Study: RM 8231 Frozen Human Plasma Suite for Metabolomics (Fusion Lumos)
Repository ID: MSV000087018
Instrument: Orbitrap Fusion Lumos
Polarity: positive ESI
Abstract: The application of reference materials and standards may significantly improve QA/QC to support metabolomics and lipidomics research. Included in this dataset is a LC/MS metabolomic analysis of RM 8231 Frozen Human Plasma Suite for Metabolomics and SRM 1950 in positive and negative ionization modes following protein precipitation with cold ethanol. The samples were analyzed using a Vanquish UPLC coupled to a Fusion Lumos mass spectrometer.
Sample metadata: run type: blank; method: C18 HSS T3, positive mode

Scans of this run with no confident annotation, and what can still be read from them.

spec = Spectrum(SpectrumId="F1", ParentMz=109.1005, RtS=190, Z="1+", mz_values=np.array([53.0382,55.0173,55.0538,55.9341,58.9323,58.9973,59.9296,62.9893,65.0380,66.0459,67.0536,69.0693,72.9364,77.0075,79.0535,81.0327,81.0441,81.0691,90.9469,91.0534,94.0405,95.0153,95.0328,95.0484,105.0439,107.0482,109.1003]), intensity_values=np.array([326,37,197,31,47,88,31,30,130,35,832,61,999,105,357,129,34,463,353,76,181,116,35,76,39,43,287]), ion=["C4H5+ loss of C4H8","","C4H7+ loss of C4H6","","","","","","C5H5+ loss of C3H8","","C5H7+ loss of C3H6","C5H9+ loss of C3H4","","","C6H7+ loss of C2H6","","","C6H9+ loss of C2H4","","","","","","","","","C8H13+ (precursor)"])
ID: The ion is C8H13+. Possibly formed in the source. Confidence 0.99.

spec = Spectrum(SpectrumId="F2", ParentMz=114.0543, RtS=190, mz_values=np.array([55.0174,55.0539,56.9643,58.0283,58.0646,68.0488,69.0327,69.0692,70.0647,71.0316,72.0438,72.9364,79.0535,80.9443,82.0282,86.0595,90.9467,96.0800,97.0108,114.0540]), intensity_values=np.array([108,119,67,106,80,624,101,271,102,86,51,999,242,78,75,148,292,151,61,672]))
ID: C5H8NO2+; most likely C5H7NO2 as [M+H]+. No structure assigned.

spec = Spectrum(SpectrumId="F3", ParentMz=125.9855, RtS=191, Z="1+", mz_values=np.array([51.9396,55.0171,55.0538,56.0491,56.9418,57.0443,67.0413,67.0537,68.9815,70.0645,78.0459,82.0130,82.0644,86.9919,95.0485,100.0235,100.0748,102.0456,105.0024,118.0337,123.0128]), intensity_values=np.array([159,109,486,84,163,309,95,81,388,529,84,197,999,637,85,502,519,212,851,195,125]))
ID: No annotation.
